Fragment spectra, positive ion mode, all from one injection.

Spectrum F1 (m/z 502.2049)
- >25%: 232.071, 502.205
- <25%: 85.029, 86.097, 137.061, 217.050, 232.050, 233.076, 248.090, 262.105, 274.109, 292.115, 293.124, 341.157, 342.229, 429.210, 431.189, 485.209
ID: Ion C24H33NNaO9+, likely [M+Na]+ of C24H33NO9; structure open. Elutes at 2.4 min.
Candidates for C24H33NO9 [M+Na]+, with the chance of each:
- COc1cc(C(NCCO)C(CO)Oc2c(OC)cc(C=CCO)cc2OC)cc(OC)c1O (in silico), p=0.20
- other, p=0.80

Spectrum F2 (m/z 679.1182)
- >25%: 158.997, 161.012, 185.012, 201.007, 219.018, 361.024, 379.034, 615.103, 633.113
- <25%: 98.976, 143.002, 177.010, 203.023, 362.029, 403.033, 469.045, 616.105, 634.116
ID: Precursor loses CH2O2 to 633.113, CH2O2 + H2O to 615.103. Elutes at 2.7 min.

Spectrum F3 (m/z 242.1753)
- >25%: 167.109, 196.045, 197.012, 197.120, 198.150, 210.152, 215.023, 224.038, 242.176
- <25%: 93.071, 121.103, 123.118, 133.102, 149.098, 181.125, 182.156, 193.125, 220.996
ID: Tentative composition C13H24NO3+. Some main peaks are unassigned, so the spectrum may be mixed. Elutes at 2.5 min.

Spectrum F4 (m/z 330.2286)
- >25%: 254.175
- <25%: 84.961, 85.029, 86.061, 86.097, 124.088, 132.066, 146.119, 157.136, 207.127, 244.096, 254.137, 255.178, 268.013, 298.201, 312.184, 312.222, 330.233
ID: Tentative composition C17H32NO5+. A better scan would help confirm this. Elutes at 2.7 min.

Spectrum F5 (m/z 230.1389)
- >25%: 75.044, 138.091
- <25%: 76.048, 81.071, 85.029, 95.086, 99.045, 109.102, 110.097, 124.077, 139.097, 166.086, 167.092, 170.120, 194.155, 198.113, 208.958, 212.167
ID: Precursor loses CH4O to 198.113. Ion C11H20NO4+, likely [M+H]+ of C11H19NO4; structure open. Elutes at 2.6 min.

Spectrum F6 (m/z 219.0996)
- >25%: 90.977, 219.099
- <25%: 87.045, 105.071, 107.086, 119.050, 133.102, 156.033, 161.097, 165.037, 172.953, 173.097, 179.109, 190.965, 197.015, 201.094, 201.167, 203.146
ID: Ion formula C11H16NaO3+; adduct and structure open. Another ion of the same compound would help confirm this. Elutes at 2.5 min.

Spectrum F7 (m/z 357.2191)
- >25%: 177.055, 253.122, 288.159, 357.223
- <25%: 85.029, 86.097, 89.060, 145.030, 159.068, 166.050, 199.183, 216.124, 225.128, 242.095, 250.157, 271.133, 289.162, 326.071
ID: Fragments with one fitting formula: 89.060 C4H9O2+, 86.097 C5H12N+, 85.029 C4H5O2+. Often a marker: 89.060 (polyethylene glycol unit), 86.097 (leucine or isoleucine immonium); isomers are possible. Formula candidates: C21H29N2O3+ 0.35. Elutes at 2.7 min.

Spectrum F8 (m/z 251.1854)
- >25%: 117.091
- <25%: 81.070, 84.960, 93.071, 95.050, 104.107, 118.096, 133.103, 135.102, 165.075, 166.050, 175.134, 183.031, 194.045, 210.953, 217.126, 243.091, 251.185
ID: Ion C12H27O5+, likely [M+H]+ of C12H26O5; structure open. Likely class: Organooxygen compounds. Elutes at 2.4 min.
Candidates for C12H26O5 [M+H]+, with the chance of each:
- Tetrapropylene glycol, CC(O)COC(C)COC(C)COC(C)CO, p=0.18
- CC(O)COCC(C)OC(C)COCC(C)O, p=0.10
- 3-[3-[3-(3-hydroxypropoxy)propoxy]propoxy]propan-1-ol, OCCCOCCCOCCCOCCCO, p=0.03
- other, p=0.69

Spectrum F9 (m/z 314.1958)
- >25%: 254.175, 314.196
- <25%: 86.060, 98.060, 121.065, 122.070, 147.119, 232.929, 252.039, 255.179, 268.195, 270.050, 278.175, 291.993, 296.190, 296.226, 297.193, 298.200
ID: Precursor loses 2 H2O to 278.175, C2H4O2 to 254.175. Tentative composition C16H28NO5+. A better scan would help confirm this. Elutes at 2.6 min.

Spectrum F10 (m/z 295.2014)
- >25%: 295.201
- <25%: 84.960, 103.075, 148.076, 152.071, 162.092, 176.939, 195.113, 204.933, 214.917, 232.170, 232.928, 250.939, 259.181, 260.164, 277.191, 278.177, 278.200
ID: Precursor loses H2O to 277.191, H2O + NH3 to 260.164. Elutes at 2.5 min.

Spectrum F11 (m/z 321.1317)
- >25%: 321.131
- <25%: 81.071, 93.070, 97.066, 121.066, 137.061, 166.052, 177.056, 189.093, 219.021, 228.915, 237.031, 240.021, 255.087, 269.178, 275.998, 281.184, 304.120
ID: Reads as calcium adduct ion (CaC9H26N2O6Na+). Elutes at 2.6 min.

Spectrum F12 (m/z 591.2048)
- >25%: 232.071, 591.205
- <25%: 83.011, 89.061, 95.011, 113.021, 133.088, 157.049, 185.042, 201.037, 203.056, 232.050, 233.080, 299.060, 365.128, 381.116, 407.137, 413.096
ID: Ion C27H36NaO13+, likely [M+Na]+ of C27H36O13; structure open. Elutes at 2.4 min.
Candidates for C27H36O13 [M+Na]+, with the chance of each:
- Citrusin B, COc1cc(C(O)C(CO)Oc2c(OC)cc(C=CCO)cc2OC)ccc1OC1OC(CO)C(O)C(O)C1O, p=0.06
- COc1cc(C(O)C(COC2OC(CO)C(O)C(O)C2O)Oc2c(OC)cc(C=CCO)cc2OC)ccc1O, p=0.05
- Guaiacylglycerol beta-sinapyl ether 7-O-glucoside, COc1cc(C(OC2OC(CO)C(O)C(O)C2O)C(CO)Oc2c(OC)cc(C=CCO)cc2OC)ccc1O, p=0.05
- other, p=0.84

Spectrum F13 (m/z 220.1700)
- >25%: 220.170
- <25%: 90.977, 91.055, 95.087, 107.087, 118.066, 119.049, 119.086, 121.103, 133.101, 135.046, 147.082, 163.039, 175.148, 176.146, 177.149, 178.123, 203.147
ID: Precursor loses C3H6 to 178.123, CH3NO to 175.148. Ion C14H22NO+, likely [M+H]+ of C14H21NO; structure open. Elutes at 2.7 min.

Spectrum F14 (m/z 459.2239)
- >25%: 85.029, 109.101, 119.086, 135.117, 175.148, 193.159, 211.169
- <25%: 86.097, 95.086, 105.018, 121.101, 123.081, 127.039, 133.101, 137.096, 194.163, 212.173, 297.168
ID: Precursor loses C12H20O10 to 135.117. Fragments with one fitting formula: 135.117 C10H15+, 119.086 C9H11+, 109.101 C8H13+. Formula candidates: C23H31N4O6+ 0.24. Elutes at 2.6 min.

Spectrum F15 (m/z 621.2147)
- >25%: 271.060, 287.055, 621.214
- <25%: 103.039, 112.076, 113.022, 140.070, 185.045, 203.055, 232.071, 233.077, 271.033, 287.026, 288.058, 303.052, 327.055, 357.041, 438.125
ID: [M+Na]+ of C28H38O14; a weak lead is COc1cc(C(O)C(COC2OC(CO)C(O)C(O)C2O)Oc2c(OC)cc(C=CCO)cc2OC)cc(OC)c1O or something close to it. Elutes at 2.4 min.
Candidates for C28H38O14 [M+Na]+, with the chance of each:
- COc1cc(C(O)C(COC2OC(CO)C(O)C(O)C2O)Oc2c(OC)cc(C=CCO)cc2OC)cc(OC)c1O, p=0.17
- COc1cc(C(OC2OC(CO)C(O)C(O)C2O)C(CO)Oc2c(OC)cc(C=CCO)cc2OC)cc(OC)c1O, p=0.05
- COc1cc(C(O)C(COC2C(O)OC(CO)C(O)C2O)Oc2c(OC)cc(C=CCO)cc2OC)cc(OC)c1O, p=0.04
- other, p=0.74

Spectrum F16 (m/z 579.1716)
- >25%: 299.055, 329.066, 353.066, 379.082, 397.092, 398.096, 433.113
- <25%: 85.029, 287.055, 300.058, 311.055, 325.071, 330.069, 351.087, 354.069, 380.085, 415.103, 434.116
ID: Precursor loses C6H10O4 to 433.113. [M+H]+ of C27H30O14; a weak lead is CC1OC(OC2C(c3c(O)cc4oc(-c5ccc(O)c(O)c5)cc(=O)c4c3O)OC(C)C(O)C2O)C(O)C(O)C1O or something close to it. Likely class: Flavonoids. Elutes at 2.7 min.
Candidates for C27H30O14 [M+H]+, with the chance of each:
- CC1OC(OC2C(c3c(O)cc4oc(-c5ccc(O)c(O)c5)cc(=O)c4c3O)OC(C)C(O)C2O)C(O)C(O)C1O, p=0.11
- other, p=0.89

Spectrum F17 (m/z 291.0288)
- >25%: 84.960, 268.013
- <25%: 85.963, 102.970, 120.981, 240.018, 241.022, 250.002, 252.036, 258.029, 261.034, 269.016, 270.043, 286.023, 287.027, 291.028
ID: Reads as calcium adduct ion (CaC11H11N2O5+). Elutes at 2.6 min.

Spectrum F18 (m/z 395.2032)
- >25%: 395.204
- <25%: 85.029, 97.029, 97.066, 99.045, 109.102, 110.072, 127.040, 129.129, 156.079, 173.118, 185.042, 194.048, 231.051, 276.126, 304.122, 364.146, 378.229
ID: Ion C19H32NaO7+, likely [M+Na]+ of C19H32O7; structure open. Another ion of the same compound would help confirm this. Elutes at 2.7 min.

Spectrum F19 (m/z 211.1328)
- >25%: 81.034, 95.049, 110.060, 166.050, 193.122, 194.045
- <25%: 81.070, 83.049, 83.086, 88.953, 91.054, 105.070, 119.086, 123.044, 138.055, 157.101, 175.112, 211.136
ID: Precursor loses H2O to 193.122, 2 H2O to 175.112, 3 H2O to 157.101. Ion formula C12H19O3+; adduct and structure open. Elutes at 2.5 min.

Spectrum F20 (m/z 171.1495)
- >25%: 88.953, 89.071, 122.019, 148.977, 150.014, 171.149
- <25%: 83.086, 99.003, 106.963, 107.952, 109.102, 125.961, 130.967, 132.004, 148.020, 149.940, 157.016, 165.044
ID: Tentative composition C9H19N2O+. This spectrum alone may not be enough to confirm it. Some main peaks are unassigned, so the spectrum may be mixed. Elutes at 2.6 min.

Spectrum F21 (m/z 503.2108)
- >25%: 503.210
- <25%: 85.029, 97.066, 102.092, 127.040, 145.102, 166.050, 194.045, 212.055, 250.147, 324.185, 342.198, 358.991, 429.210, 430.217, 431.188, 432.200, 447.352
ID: Precursor loses C2H2O3 to 429.210. Tentative composition C21H36NaO12+. Another ion of the same compound would help confirm this. Elutes at 2.6 min.

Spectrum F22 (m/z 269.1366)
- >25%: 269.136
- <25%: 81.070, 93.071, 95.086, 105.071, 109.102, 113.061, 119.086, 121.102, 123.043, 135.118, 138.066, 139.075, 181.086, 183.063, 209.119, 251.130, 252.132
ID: Tentative composition C12H22NaO5+. Another ion of the same compound would help confirm this. Elutes at 2.5 min.

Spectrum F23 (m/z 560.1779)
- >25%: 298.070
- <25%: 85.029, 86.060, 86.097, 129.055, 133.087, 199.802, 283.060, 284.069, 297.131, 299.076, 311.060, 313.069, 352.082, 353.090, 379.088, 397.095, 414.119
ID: Precursor loses C6H10O4 to 414.119. Ion C27H30NO12+, likely [M+H]+ of C27H29NO12; structure open. Elutes at 2.4 min.

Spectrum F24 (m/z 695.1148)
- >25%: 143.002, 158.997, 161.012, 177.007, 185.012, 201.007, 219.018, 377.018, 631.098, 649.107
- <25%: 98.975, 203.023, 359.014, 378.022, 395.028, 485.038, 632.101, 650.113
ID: Precursor loses CH2O2 to 649.107, CH2O2 + H2O to 631.098. Elutes at 2.5 min.

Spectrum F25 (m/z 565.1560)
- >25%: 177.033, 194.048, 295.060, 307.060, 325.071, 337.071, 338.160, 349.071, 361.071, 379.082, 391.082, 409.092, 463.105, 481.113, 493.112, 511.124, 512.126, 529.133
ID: Precursor loses 2 H2O to 529.133, 3 H2O to 511.124. Ion formula C26H29O14+; adduct and structure open. Elutes at 2.6 min.

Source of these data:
Source: Zea mays
Instrument: Q-Exactive
Preparation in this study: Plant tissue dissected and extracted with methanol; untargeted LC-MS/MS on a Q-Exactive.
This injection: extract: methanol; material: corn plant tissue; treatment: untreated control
Study: Corn-Bacillus Interaction V
Tags: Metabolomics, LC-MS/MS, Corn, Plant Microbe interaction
